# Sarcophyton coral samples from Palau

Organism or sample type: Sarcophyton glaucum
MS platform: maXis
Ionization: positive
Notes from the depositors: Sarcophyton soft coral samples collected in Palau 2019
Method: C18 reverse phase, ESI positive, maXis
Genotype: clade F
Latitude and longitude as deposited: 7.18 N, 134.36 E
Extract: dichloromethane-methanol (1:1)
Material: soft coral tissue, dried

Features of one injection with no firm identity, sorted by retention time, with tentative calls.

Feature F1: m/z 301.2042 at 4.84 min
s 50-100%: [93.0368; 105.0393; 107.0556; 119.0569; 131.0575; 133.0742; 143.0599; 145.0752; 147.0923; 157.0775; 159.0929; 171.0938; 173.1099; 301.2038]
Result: No confident formula. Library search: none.

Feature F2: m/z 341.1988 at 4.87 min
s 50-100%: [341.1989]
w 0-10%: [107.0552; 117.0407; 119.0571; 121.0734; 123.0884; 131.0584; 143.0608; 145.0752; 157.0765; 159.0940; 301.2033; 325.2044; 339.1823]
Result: By mass alone: 157.0765 C10H9N2+, 143.0608 C9H7N2+. No confident formula. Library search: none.

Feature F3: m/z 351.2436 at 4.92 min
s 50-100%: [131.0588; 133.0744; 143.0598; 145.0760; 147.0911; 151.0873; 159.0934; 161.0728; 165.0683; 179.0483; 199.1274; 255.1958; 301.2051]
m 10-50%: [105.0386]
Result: By mass alone: 145.0760 C9H9N2+, 143.0598 C9H7N2+. No confident formula. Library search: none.

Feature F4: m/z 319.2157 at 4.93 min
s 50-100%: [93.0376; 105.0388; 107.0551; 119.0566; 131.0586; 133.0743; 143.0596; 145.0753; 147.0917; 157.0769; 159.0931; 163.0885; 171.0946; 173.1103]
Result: No confident formula. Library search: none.

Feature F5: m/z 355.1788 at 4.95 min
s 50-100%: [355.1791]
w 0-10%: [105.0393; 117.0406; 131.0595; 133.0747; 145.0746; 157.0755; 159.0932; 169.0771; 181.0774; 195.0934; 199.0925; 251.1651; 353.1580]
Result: Best ion formula, uncertain: C16H24FN4O4+. (p = 0.55).
Peak formulas, by exact mass: m/z 355.1791 C16H24FN4O4+ (precursor); m/z 199.0925 C14H12F+; m/z 195.0934 C10H12FN2O+; m/z 181.0774 C9H10FN2O+; m/z 169.0771 C8H10FN2O+; m/z 157.0755 C10H9N2+; m/z 131.0595 C8H7N2+

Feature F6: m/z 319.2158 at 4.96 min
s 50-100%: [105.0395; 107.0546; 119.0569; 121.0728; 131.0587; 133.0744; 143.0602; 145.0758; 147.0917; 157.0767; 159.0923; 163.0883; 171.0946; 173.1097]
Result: By mass alone: 145.0758 C9H9N2+, 143.0602 C9H7N2+. No confident formula. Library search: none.

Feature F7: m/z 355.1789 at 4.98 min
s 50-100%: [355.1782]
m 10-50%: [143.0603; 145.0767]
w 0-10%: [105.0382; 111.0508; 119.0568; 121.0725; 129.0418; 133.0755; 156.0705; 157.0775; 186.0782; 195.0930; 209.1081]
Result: By mass alone: 143.0603 C9H7N2+, 133.0755 C8H9N2+. No confident formula. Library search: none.

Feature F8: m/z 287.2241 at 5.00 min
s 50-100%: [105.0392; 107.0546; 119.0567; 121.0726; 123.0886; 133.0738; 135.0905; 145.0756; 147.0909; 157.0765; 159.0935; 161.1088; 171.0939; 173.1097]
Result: By mass alone: 157.0765 C10H9N2+, 145.0756 C9H9N2+. No confident formula. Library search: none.
